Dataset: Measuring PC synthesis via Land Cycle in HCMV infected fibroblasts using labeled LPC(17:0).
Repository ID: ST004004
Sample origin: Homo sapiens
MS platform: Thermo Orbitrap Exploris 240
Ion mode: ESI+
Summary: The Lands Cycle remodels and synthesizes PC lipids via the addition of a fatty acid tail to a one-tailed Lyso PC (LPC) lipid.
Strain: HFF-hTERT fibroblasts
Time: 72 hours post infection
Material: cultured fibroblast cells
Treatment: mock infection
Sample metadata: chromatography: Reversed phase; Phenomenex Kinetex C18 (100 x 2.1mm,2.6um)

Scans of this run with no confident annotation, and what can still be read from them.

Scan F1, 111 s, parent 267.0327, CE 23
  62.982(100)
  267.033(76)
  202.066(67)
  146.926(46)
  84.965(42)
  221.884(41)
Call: Likely inorganic or metal-containing ion. (p = 0.65) The spectrum may be mixed.

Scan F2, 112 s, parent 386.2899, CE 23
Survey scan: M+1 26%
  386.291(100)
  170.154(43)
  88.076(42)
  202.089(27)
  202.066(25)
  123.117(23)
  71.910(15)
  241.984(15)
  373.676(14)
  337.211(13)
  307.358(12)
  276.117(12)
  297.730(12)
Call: Best ion formula, uncertain: C21H40NO5+. A better scan would help confirm this.

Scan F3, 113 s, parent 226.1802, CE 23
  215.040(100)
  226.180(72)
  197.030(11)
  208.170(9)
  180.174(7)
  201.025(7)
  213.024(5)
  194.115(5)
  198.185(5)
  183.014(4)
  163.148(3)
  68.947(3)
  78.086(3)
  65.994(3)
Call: Best ion formula, uncertain: C13H24NO2+. A better scan would help confirm this. Some main peaks are unassigned, so the spectrum may be mixed.

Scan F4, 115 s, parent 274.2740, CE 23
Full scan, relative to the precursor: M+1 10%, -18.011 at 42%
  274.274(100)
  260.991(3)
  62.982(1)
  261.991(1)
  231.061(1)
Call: Best ion formula, uncertain: C16H36NO2+. A better scan would help confirm this.

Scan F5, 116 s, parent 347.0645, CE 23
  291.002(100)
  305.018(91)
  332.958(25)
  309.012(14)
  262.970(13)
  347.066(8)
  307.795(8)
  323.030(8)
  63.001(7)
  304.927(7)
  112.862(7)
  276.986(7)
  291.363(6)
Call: Neutral losses: C3H6 to 305.018, C4H8 to 291.002. Ranked ion formulas (unconfirmed): C18H20BrO2+ (score 0.21, explains 51%).

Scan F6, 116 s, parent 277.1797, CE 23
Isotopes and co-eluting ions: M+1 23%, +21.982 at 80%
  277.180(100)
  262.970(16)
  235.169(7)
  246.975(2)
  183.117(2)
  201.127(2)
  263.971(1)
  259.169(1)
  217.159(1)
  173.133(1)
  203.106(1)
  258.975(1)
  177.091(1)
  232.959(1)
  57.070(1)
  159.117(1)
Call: Composition C17H25O3+; not identified further. A better scan would help confirm this.

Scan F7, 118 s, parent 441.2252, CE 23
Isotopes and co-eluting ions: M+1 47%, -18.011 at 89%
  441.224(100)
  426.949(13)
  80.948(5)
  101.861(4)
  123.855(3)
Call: Best ion formula, uncertain: C24H34NaO6+. A better scan would help confirm this.

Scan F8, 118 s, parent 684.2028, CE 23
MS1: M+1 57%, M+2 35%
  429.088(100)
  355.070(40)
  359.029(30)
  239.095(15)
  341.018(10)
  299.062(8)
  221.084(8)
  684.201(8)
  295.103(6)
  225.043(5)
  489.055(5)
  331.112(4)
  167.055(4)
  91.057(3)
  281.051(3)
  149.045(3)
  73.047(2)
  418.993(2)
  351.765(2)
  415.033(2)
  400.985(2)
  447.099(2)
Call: Likely siloxane background ion. (p = 0.95)

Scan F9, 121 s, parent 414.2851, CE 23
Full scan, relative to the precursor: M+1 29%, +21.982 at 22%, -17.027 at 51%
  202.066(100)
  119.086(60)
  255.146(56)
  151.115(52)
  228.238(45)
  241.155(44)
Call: Best ion formula, uncertain: C22H40NO6+. A better scan would help confirm this.

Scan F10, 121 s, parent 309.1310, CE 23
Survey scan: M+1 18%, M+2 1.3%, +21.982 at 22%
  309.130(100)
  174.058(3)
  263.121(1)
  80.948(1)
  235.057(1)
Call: Best ion formula, uncertain: C14H22NaO6+. Another ion of the same compound would help confirm this.

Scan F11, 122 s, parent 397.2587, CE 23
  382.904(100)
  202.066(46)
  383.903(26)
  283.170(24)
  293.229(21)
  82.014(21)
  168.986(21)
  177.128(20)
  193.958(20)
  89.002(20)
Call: Best ion formula, uncertain: C22H37O6+. A better scan would help confirm this. Some main peaks are unassigned, so the spectrum may be mixed. The spectrum may be mixed.

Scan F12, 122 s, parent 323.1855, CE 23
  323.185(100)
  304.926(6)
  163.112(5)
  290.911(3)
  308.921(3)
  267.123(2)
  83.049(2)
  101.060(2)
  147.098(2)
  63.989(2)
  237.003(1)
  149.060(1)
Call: Best ion formula, uncertain: C18H27O5+. A better scan would help confirm this.

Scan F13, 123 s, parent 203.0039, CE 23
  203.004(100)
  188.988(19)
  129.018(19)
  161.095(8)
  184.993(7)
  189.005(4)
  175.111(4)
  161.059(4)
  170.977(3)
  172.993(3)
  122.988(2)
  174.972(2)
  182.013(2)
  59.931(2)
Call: Neutral losses: H2O to 184.993, C2H4 to 174.972, CH2O to 172.993, CH4O to 170.977.

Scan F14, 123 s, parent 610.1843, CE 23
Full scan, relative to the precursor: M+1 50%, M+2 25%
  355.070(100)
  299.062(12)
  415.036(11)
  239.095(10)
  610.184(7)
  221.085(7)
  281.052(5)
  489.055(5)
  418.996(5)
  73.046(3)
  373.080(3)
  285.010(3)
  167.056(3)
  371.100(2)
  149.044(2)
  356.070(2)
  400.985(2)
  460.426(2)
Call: Likely siloxane background ion. (p = 0.95)

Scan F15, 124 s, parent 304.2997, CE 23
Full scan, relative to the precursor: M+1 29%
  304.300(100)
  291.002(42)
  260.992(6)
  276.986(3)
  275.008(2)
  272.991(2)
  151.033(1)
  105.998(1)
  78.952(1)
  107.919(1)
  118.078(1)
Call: Best ion formula, uncertain: C21H38N+.
